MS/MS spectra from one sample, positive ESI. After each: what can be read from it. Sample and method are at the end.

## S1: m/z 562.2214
145.0267 57
162.0521 70
177.0541 999 C10H9O3+
178.0554 170
201.1243 45 C9H17N2O3+
207.0641 46 C11H11O4+
213.1218 56 C10H17N2O3+
248.1274 45 C14H18NO3+
265.1551 162 C14H21N2O3+
266.1542 64
295.0651 51
322.2171 47
325.0687 47
338.0713 47
349.0746 83 C17H17O6S+
391.0823 46 C19H19O7S+
409.0787 54
439.1041 45
Interpretation: C27H36N3O8S+; most likely C27H35N3O8S as [M+H]+. No structure assigned. Likely class: Cinnamic acids and derivatives. Retention time: 3.5 min.
Possible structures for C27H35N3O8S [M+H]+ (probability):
  COc1cc(C=CC(=O)NCCCCNC(=O)CC(SCC(N)C(=O)O)c2ccc(O)c(OC)c2)ccc1O (in silico) 0.17
  something else 0.83

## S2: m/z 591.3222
116.0695 182 C5H10NO2+
173.1253 183
201.1237 267 C9H17N2O3+
204.0849 352
229.1533 625 C11H21N2O3+
251.1376 448 C13H19N2O3+
279.1331 593 C14H19N2O4+
281.1515 565
282.1519 196
299.1597 927 C14H23N2O5+
309.1447 666 C15H21N2O5+
317.1670 602 C9H25N4O8+
327.1544 999 C15H23N2O6+
328.1544 146
345.1678 342
392.2174 262
422.2267 147
440.2350 265
Interpretation: C26H47N4O11+; most likely C26H46N4O11 as [M+H]+. No structure assigned. Retention time: 3.6 min.

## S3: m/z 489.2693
88.0775 77
98.0986 135
103.0554 97
116.0719 342
120.0787 467
130.0564 59
154.1208 69
155.1188 106
162.0539 133 C9H8NO2+
171.1486 207 C9H19N2O+
172.1536 89
183.1132 79 C9H15N2O2+
199.1440 999 C10H19N2O2+
200.1409 88
227.1391 250 C11H19N2O3+
263.1427 107 C19H19O+
264.1476 75 C17H18N3+
265.0861 123 C17H13O3+
Interpretation: Tentative composition C25H37N4O6+. A better scan would help confirm this. Retention time: 3.6 min.

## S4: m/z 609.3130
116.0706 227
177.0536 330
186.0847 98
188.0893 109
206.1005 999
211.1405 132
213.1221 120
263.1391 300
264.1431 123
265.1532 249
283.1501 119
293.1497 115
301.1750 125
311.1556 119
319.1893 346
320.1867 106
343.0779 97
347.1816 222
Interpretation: By mass alone: 116.0706 C5H10NO2+. Retention time: 3.6 min.

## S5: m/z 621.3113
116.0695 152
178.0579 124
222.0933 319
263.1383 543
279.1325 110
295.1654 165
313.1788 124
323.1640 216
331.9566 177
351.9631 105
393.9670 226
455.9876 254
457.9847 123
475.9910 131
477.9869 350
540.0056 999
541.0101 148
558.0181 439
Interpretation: By mass alone: 116.0695 C5H10NO2+. Retention time: 3.7 min.

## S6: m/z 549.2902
100.0736 103
116.0697 261 C5H10NO2+
120.0798 241 C8H10N+
121.0831 66
146.0798 999
147.0874 46 C4H11N4O2+
156.0687 59
181.0456 78 C4H9N2O6+
223.1436 107 C12H19N2O2+
233.1573 45
241.1534 60 C12H21N2O3+
259.1644 719 C12H23N2O4+
260.1646 83 C16H22NO2+
263.1360 384
264.1383 61
269.1465 62
287.1575 284
288.1636 85
Interpretation: Tentative composition C27H41N4O8+. Retention time: 3.7 min.

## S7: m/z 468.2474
110.0725 160
116.0703 150 C5H10NO2+
120.0825 120
130.0840 151
145.0282 499 C9H5O2+
146.1607 124
147.0437 582 C9H7O2+
148.0547 108
170.0617 111
177.0289 170 C8H5N2O3+
177.0544 999 C10H9O3+
178.0560 165
204.0997 543
205.1031 107
234.1115 482 C13H16NO3+
275.1788 210 C21H23+
292.1991 267
322.2061 148
Interpretation: Tentatively COc1cc(C=CC(=O)NCCCCNCCCNC(=O)C=Cc2ccc(O)cc2)ccc1O or a related isomer (C26H33N3O5, [M+H]+). Retention time: 3.7 min.
Possible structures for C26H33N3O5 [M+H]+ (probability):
  COc1cc(C=CC(=O)NCCCCNCCCNC(=O)C=Cc2ccc(O)cc2)ccc1O 0.06
  COc1cc(C=CC(=O)NCCCNCCCCNC(=O)C=Cc2ccc(O)cc2)ccc1O 0.05
  COc1cc(C=CC(=O)N(CCCCN)CCCNC(=O)C=Cc2ccc(O)cc2)ccc1O 0.04
  COc1cc(C=CC(=O)N(CCCN)CCCCNC(=O)C=Cc2ccc(O)cc2)ccc1O 0.04
  COc1cc(C=CC(=O)NCCCN(CCCCN)C(=O)C=Cc2ccc(O)cc2)ccc1O 0.03
  something else 0.78

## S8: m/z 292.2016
91.0524 42
105.0612 25
107.0746 23
117.0332 31
119.0507 255
120.0819 21
132.0168 21
145.0315 54
147.0439 999 C9H7O2+
148.0467 112
149.0619 36
158.0984 21
167.8313 21
179.0477 22
203.1496 21
204.0969 98
228.0707 25
278.0598 34
Interpretation: Tentative composition C16H26N3O2+. Possibly formed in the source. Retention time: 3.7 min.

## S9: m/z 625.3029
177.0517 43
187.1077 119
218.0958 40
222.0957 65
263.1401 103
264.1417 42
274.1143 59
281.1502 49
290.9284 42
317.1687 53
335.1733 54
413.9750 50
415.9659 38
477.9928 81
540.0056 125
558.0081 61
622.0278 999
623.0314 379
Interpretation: C29H45N4O11+; most likely C29H44N4O11 as [M+H]+. No structure assigned. Much of the strong signal is not assigned to this ion. Retention time: 3.7 min.

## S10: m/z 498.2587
110.0714 117 C5H8N3+
136.0759 151 C8H10NO+
145.0285 151 C9H5O2+
146.0630 116
147.0440 199 C9H7O2+
162.0517 80
177.0527 999 C8H7N3O2+•
184.0701 97 C7H10N3O3+
204.1031 95
234.1131 387 C13H16NO3+
235.1313 74 C14H19O3+
248.1232 100 C9H18N3O5+
266.0834 80
305.1778 77
322.2083 304
323.2125 82
350.2097 92 C23H28NO2+
396.1710 78 C25H22N3O2+
Interpretation: [M+H]+ of C27H35N3O6; best candidate, uncertain: Di-feruloyl-spermidine, COc1cc(C=CC(=O)NCCCCNCCCNC(=O)C=Cc2ccc(O)c(OC)c2)ccc1O. Retention time: 3.7 min.
Possible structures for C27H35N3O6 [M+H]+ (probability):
  Di-feruloyl-spermidine, COc1cc(C=CC(=O)NCCCCNCCCNC(=O)C=Cc2ccc(O)c(OC)c2)ccc1O 0.55
  COc1cc(C=CC(=O)NCCCCN(CCCN)C(=O)C=Cc2ccc(O)c(OC)c2)ccc1O 0.10
  COc1cc(C=CC(=O)NCCCN(CCCCN)C(=O)C=Cc2ccc(O)c(OC)c2)ccc1O 0.09
  COc1cc(C=CC(=O)N(CCCCNCCCN)C(=O)C=Cc2ccc(O)c(OC)c2)ccc1O 0.08
  something else 0.18

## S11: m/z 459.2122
110.0685 20
116.0700 22
117.0302 27
124.0402 28
145.0272 275 C9H5O2+
146.0346 48
147.0458 25
149.0616 56
163.0727 42
177.0547 999 C10H9O3+
178.0577 179
201.1242 37
207.0656 21
229.1226 37
248.1212 21
265.1535 47 C14H21N2O3+
Interpretation: Tentative composition C24H31N2O7+. Retention time: 3.8 min.

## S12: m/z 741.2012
116.0696 52
177.0539 999 C10H9O3+
178.0597 108
190.0486 79
207.0614 104
211.1411 71
300.0870 48
321.1000 65 C9H21O12+
337.1624 69 C18H25O6+
339.1101 73
340.1153 49
427.1117 51
457.1172 66 C16H25O15+
555.1285 53
604.1502 51
621.1625 55 C32H29O13+
675.1719 91 C35H31O14+ (CH6O3 lost)
705.1830 61 C36H33O15+ (2 H2O lost)
Interpretation: C36H37O17+; most likely C36H36O17 as [M+H]+. No structure assigned. Retention time: 3.8 min.

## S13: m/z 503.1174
98.0611 47
107.0817 62
116.0754 115
131.0849 46 C10H11+
136.0828 53
137.0178 46
137.0591 58 C8H9O2+
146.0575 45
162.0550 119
167.1534 47
177.0562 121
180.0983 52
193.0960 44
226.0913 64
245.1533 45
255.0639 999 C15H11O4+
256.0643 173
262.1853 69
Interpretation: C24H23O12+; most likely C24H22O12 as [M+H]+. No structure assigned. Retention time: 3.8 min.

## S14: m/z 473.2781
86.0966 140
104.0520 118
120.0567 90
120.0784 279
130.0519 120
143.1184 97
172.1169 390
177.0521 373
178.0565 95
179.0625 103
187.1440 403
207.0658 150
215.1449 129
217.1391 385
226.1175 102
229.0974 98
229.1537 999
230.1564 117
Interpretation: By mass alone: 143.1184 C7H15N2O+, 86.0966 C5H12N+. Retention time: 3.8 min.

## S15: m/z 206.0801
78.0349 33
89.0391 47 C7H5+
91.0534 82 C7H7+
92.0584 44
104.0314 42
104.0467 100
118.0653 124 C8H8N+ (C3H4O3 lost)
119.0510 44
128.0491 999 C9H6N+ (C2H6O3 lost)
129.0509 174
132.0443 215 C8H6NO+ (C3H6O2 lost)
133.0429 33
145.0811 31
146.0584 395
147.0415 52
147.0593 45
149.1166 31
163.0410 34
Interpretation: Tentative composition C11H12NO3+. The call may need more than this one scan. Retention time: 3.8 min.
Possible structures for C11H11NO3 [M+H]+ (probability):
  Methyl oxindole-3-acetate, COC(=O)CC1C(=O)Nc2ccccc21 0.42
  2-(4-oxo-2,3-dihydro-1H-quinolin-2-yl)acetic acid, O=C(O)CC1CC(=O)c2ccccc2N1 0.03
  something else 0.55

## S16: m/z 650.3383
100.0738 131
116.0727 156
203.0969 124
229.1172 107 C10H17N2O4+
241.1545 98 C12H21N2O3+
247.1276 999 C10H19N2O5+
248.1309 223
250.1243 99
257.1088 135 C6H17N4O7+
261.1567 111
263.1367 442
274.1383 222 C11H20N3O5+
316.1828 119 C9H26N5O7+
342.2037 214
360.2120 418 C16H30N3O6+
361.2169 89
370.1957 174 C17H28N3O6+
388.2125 208 C22H30NO5+
Interpretation: C31H48N5O10+; most likely C31H47N5O10 as [M+H]+. No structure assigned. Likely class: Carboxylic acids and derivatives. Retention time: 3.8 min.

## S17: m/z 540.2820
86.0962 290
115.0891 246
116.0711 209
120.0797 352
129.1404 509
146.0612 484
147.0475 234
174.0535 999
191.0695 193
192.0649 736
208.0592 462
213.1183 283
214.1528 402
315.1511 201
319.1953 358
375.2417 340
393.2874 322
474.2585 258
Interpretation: By mass alone: 116.0711 C5H10NO2+, 86.0962 C5H12N+. Retention time: 3.9 min.

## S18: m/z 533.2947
112.0766 169 C6H10NO+
116.0700 684 C5H10NO2+
120.0801 795 C8H10N+
130.0863 414 C6H12NO2+
132.0654 225 C5H10NO3+
145.0254 340
177.0536 816 C10H9O3+
207.0685 193 C14H9NO+•
225.1591 999 C12H21N2O2+
243.1736 229 C17H23O+
245.1505 417 C11H21N2O4+
253.1539 494 C13H21N2O3+
263.1417 425 C19H19O+
264.1406 164
273.1427 179 C12H21N2O5+
317.2223 163 C19H29N2O2+
335.2435 219
533.2901 211 C27H41N4O7+ (precursor)
Interpretation: Tentative composition C27H41N4O7+. Retention time: 3.9 min.

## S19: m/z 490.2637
98.0949 108
119.0523 192
145.0298 169
146.0582 203
147.0432 999 C9H7O2+
166.0496 157 C8H8NO3+
170.1179 104 C9H16NO2+
177.0526 617 C8H7N3O2+•
178.0606 166 C8H8N3O2+
183.1091 107 C4H15N4O4+
183.1476 141
197.0748 111
201.1210 132
211.1439 124 C11H19N2O2+
217.1304 178
245.1684 134
248.1239 200 C9H18N3O5+
273.1589 132 C16H21N2O2+
Interpretation: C24H36N5O6+; most likely C24H35N5O6 as [M+H]+. No structure assigned. A better scan would help confirm this. Retention time: 3.9 min.

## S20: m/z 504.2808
112.1067 106
116.0719 92
145.0265 89
162.0551 115 C9H8NO2+
169.1318 88
177.0561 139 C13H7N+•
182.0611 100
213.1613 320
215.1412 143
217.1754 119
228.0471 999 C7H8N4O5+•
229.0511 160
230.1108 101
245.1699 100
256.0438 139 C8H8N4O6+•
331.0777 110 C15H13N3O6+•
417.2597 91
504.2829 243 C25H38N5O6+ (precursor)
Interpretation: Tentative composition C25H38N5O6+. The call may need more than this one scan. Retention time: 3.9 min.

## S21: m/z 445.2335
95.0847 61 C7H11+
114.0934 55
120.0752 55
136.0769 159
137.0593 999 C8H9O2+
138.0607 161
139.0648 52
140.0686 54
174.0862 57
178.0695 54 C6H12NO5+
179.0694 338 C10H11O3+
250.1427 839 C14H20NO3+
251.1437 149
267.1682 366 C14H23N2O3+
268.1680 72 C18H22NO+
271.0618 337
357.1783 47 C20H25N2O4+ (C4H8O2 lost)
445.2304 60 C24H33N2O6+ (precursor)
Interpretation: [M+H]+ of C24H32N2O6; best candidate, uncertain: JBIR-94, COc1cc(CCC(=O)NCCCCNC(=O)CCc2ccc(O)c(OC)c2)ccc1O. Likely class: Phenols. Retention time: 3.9 min.
Possible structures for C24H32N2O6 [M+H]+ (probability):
  JBIR-94, COc1cc(CCC(=O)NCCCCNC(=O)CCc2ccc(O)c(OC)c2)ccc1O 0.56
  COc1ccc(CCC(=O)NCCCCNC(=O)CCc2ccc(OC)c(O)c2)cc1O (in silico) 0.03
  something else 0.41

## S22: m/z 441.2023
102.0524 81
117.0354 96
144.0412 81
145.0278 450 C9H5O2+
147.0419 267
148.0421 94
150.1259 85
151.0775 87
175.0791 96
177.0548 999 C10H9O3+
178.0549 135
194.9967 75
198.1175 75
201.1256 81 C14H17O+
204.0996 321
218.1179 102 C13H16NO2+
229.1554 89 C11H21N2O3+
275.1772 78 C21H23+
Interpretation: Likely Diferuloyl putrescine, COc1cc(C=CC(=O)NCCCCNC(=O)C=Cc2ccc(O)c(OC)c2)ccc1O or a close isomer (C24H28N2O6, [M+H]+). Likely class: Cinnamic acids and derivatives. Retention time: 4.0 min.
Possible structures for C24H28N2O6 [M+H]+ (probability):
  Diferuloyl putrescine, COc1cc(C=CC(=O)NCCCCNC(=O)C=Cc2ccc(O)c(OC)c2)ccc1O 0.45
  something else 0.55

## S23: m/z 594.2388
120.0797 189 C8H10N+
126.0224 270 C2H8NO3S+
177.0548 293 C10H9O3+
185.0944 136 C13H13O+
188.0863 236
208.0602 390 C10H10NO4+
227.1377 175
253.1605 143 C15H25OS+
263.1439 148
317.2233 161 C24H29+
330.1369 193
335.2331 999
336.2380 337
353.2452 229 C24H33O2+
460.2482 283 C23H40O7S+•
461.2498 266
462.2658 188 C22H40NO9+
478.2612 382
Interpretation: C26H44NO10S2+; most likely C26H43NO10S2 as [M+H]+. No structure assigned. Likely class: Steroids and steroid derivatives. Retention time: 4.0 min.

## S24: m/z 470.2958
110.0668 112
116.0686 144
141.0629 145
145.0283 96 C9H5O2+
147.0422 111 C7H5N3O+•
178.0612 84 C8H8N3O2+
195.1309 96
196.1421 204
197.1280 230 C10H17N2O2+
214.1535 999 C10H20N3O2+
215.1599 118
224.1397 117 C11H18N3O2+
225.1250 117 C14H15N3+•
229.1560 166 C14H19N3+•
242.1490 262 C11H20N3O3+
310.1144 143 C14H18N2O6+•
339.2102 85
355.2296 84
Interpretation: Tentative composition C22H40N5O6+. The call may need more than this one scan. Retention time: 4.0 min.

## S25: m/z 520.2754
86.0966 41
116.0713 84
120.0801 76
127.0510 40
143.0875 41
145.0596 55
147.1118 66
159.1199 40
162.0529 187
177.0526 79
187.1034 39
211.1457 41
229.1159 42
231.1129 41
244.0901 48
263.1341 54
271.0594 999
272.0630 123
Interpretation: By mass alone: 147.1118 C6H15N2O2+, 145.0596 C5H9N2O3+, 120.0801 C8H10N+, 116.0713 C5H10NO2+. Retention time: 4.1 min.

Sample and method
Species: Mus musculus
MS platform: maXis
Extract: methanol-water (7:3)
Health: healthy
Method: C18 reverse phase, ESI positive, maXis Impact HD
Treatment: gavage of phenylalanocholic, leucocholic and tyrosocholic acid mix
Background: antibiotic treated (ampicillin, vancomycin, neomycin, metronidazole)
Material: feces
Dataset: Antibiotic Mice All Tissue
MassIVE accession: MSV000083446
